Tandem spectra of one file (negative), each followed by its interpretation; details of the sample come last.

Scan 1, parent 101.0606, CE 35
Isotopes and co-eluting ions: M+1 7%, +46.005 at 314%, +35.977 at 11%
59.0134	100	C2H3O2- (loss of C3H6)
71.5418	17
82.0900	20
85.8128	16
101.0604	38	C5H9O2- (precursor)
-> The ion is C5H9O2-. A better scan would help confirm this. Retention time: 91 s.
Possible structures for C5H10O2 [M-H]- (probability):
- 0.14 Propyl acetate, CCCOC(C)=O
- 0.09 Isopropyl acetate, CC(=O)OC(C)C
- 0.04 Methyl isobutyrate, COC(=O)C(C)C
- 0.04 isovalerate, CC(C)CC(=O)O
- 0.03 pent-4-ene-2,2-diol, C=CCC(C)(O)O
- 0.66 other

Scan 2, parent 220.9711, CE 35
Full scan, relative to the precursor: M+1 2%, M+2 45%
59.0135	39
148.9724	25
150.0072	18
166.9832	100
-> Reads as inorganic or metal-containing ion. A better scan would help confirm this. Retention time: 95 s.

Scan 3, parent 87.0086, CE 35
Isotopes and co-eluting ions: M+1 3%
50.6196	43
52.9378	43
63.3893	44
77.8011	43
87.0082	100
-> Tentative composition C3H3O3-. May be an in-source fragment. Some main peaks are unassigned, so the spectrum may be mixed. Retention time: 84 s.

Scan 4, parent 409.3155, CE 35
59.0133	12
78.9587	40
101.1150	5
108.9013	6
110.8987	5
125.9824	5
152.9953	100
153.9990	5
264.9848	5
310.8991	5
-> Tentative composition C24H42NO4-. The selected precursor is its M+1 isotope peak. The spectrum may be mixed. Retention time: 82 s.

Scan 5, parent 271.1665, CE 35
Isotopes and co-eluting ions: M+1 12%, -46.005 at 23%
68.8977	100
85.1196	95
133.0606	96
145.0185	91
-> The ion is C13H23N2O4-. A better scan would help confirm this. Some main peaks are unassigned, so the spectrum may be mixed. Retention time: 84 s.

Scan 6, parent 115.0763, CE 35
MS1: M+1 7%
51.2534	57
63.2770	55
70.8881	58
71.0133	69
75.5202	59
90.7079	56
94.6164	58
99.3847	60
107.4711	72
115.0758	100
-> The ion is C6H11O2-. A better scan would help confirm this. Some main peaks are unassigned, so the spectrum may be mixed. Retention time: 88 s.

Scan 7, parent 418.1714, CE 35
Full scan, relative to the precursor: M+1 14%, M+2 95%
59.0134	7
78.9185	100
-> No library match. Ranked ion formulas (unconfirmed): C18H33BrN3O3-, score 0.09. Retention time: 85 s.

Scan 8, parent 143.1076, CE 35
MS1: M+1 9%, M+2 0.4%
53.0569	3
59.0135	100	C2H3O2- (loss of C6H12)
134.6443	4
143.1073	76	C8H15O2- (precursor)
-> Ion C8H15O2-, likely [M-H]- of C8H16O2; structure open. A better scan would help confirm this. Retention time: 93 s.
Possible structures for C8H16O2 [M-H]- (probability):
- 0.22 Hexyl acetate, CCCCCCOC(C)=O
- 0.78 other

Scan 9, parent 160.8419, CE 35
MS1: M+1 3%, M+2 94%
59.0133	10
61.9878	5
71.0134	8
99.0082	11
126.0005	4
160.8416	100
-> Reads as inorganic or metal-containing ion. A better scan would help confirm this. Retention time: 91 s.

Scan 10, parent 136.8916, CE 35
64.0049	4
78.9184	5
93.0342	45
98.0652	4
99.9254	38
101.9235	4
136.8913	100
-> Reads as inorganic or metal-containing ion. A better scan would help confirm this. Retention time: 92 s.

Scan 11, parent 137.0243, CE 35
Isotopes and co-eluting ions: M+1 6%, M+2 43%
65.0392	5	C5H5- (loss of C2O3)
93.0342	100	C6H5O- (loss of CO2)
99.9254	27
104.1341	5
121.8692	6
-> Ion C7H5O3-, likely [M-H]- of C7H6O3; structure open. Retention time: 89 s.
Possible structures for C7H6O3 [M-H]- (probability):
- 0.30 Salicylic acid, O=C(O)c1ccccc1O
- 0.07 4-Hydroxybenzoic acid, O=C(O)c1ccc(O)cc1
- 0.04 3,4-Dihydroxybenzaldehyde, O=Cc1ccc(O)c(O)c1
- 0.59 other

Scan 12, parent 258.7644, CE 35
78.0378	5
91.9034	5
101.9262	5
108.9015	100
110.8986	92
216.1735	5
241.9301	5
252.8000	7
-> Reads as inorganic or metal-containing ion. Retention time: 94 s.

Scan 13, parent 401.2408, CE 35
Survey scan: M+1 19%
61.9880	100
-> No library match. Ranked ion formulas (unconfirmed): C18H33N4O6-, score 0.72. Retention time: 84 s.

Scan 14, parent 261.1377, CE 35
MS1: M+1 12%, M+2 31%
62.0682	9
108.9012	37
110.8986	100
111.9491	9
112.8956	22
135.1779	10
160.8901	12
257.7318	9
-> Tentative composition C12H22ClN2O2-. Another ion of the same compound would help confirm this. Some main peaks are unassigned, so the spectrum may be mixed. Retention time: 94 s.

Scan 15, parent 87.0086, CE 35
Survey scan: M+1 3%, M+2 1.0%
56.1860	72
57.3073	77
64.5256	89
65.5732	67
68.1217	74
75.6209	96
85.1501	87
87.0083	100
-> Tentative composition C3H3O3-. May be an in-source fragment. Some main peaks are unassigned, so the spectrum may be mixed. Retention time: 89 s.

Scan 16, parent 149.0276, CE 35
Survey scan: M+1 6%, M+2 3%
50.8650	9
51.2131	9
57.7737	10
59.0135	100	C2H3O2- (loss of C3H6OS)
67.1933	9
79.5883	11
112.8740	9
113.3333	11
117.5534	9
123.9448	9
-> Ion C5H9O3S-, likely [M-H]- of C5H10O3S; structure open. Retention time: 87 s.

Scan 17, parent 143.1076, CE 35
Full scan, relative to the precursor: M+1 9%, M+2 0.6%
59.0135	100	C2H3O2- (loss of C6H12)
80.9164	11
143.1073	20	C8H15O2- (precursor)
-> Ion C8H15O2-, likely [M-H]- of C8H16O2; structure open. Retention time: 85 s.
Possible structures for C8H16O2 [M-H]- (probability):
- 0.09 Hexyl acetate, CCCCCCOC(C)=O
- 0.09 octanoate, CCCCCCCC(=O)O
- 0.82 other

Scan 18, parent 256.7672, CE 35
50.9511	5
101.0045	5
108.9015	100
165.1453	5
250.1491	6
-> Reads as inorganic or metal-containing ion. Retention time: 95 s.

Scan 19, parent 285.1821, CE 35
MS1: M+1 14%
59.0135	100	C2H3O2-
78.9586	7
225.1605	10	C12H21N2O2- (loss of C2H4O2)
-> Tentative composition C14H25N2O4-. Retention time: 83 s.

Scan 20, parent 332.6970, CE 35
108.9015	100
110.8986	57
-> Reads as inorganic or metal-containing ion. Retention time: 93 s.

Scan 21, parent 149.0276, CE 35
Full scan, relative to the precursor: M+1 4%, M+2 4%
59.0135	100	C2H3O2- (loss of C3H6OS)
62.9494	10
69.9042	9
71.0499	9	C4H7O- (loss of CH2O2S)
72.0424	9
134.0797	9
149.0268	15	C5H9O3S- (precursor)
-> Ion C5H9O3S-, likely [M-H]- of C5H10O3S; structure open. Retention time: 82 s.

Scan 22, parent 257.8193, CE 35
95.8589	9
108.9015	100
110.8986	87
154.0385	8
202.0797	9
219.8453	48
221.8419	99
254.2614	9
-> Reads as inorganic or metal-containing ion. Retention time: 93 s.

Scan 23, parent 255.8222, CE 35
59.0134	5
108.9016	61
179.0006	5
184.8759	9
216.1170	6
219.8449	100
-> Reads as inorganic or metal-containing ion. The spectrum may be mixed. Retention time: 93 s.

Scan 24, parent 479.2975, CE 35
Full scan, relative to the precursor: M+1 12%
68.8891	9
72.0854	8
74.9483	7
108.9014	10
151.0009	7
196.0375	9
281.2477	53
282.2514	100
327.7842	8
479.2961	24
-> The ion is C23H45NO7P-. The selected precursor is its M+1 isotope peak. Retention time: 82 s.

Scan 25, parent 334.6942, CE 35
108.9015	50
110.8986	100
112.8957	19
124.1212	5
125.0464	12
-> Reads as inorganic or metal-containing ion. Retention time: 94 s.

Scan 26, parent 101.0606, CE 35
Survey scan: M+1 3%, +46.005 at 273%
59.0135	100	C2H3O2- (loss of C3H6)
59.0755	15
89.0796	14
101.0602	58	C5H9O2- (precursor)
-> Tentative composition C5H9O2-. Retention time: 86 s.

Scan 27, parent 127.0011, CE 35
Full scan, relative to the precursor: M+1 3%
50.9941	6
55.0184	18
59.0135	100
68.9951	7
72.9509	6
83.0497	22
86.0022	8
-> Tentative composition C3H2F3O2-. Some main peaks are unassigned, so the spectrum may be mixed. Retention time: 87 s.

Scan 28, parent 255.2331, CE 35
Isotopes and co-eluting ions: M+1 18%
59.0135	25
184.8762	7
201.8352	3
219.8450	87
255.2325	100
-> Ion C16H31O2-, likely [M-H]- of C16H32O2; structure open. Retention time: 90 s.

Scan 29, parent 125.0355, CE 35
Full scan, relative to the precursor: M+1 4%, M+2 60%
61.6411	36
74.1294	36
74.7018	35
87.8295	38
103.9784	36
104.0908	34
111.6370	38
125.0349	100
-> Tentative composition C5H5N2O2-. A better scan would help confirm this. Some main peaks are unassigned, so the spectrum may be mixed. Retention time: 91 s.

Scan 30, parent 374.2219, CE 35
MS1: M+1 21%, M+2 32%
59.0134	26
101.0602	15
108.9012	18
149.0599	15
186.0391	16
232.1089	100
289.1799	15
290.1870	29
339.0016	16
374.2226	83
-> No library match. No formula scored well. Retention time: 81 s.

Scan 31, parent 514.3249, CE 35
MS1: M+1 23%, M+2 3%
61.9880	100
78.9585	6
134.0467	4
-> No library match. Ranked ion formulas (unconfirmed): C23H48NO11-, score 0.09. Retention time: 84 s.

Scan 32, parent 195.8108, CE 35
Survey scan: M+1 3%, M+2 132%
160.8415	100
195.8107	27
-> Reads as inorganic or metal-containing ion. Retention time: 92 s.

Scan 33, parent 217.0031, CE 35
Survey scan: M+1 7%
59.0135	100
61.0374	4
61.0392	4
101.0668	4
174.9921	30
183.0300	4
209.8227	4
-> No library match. Ranked ion formulas (unconfirmed): C4H11O6P2-, score 0.20; C5H5N4O4S-, score 0.09. Mass differences fit C2H2O to 174.9921. Retention time: 86 s.

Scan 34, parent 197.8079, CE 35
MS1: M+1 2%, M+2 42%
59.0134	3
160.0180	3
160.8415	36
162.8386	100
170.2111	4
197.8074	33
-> Reads as inorganic or metal-containing ion. A better scan would help confirm this. Retention time: 92 s.

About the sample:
Species: Vibrio cholerae
MS platform: Thermo Fusion Orbitrap
Study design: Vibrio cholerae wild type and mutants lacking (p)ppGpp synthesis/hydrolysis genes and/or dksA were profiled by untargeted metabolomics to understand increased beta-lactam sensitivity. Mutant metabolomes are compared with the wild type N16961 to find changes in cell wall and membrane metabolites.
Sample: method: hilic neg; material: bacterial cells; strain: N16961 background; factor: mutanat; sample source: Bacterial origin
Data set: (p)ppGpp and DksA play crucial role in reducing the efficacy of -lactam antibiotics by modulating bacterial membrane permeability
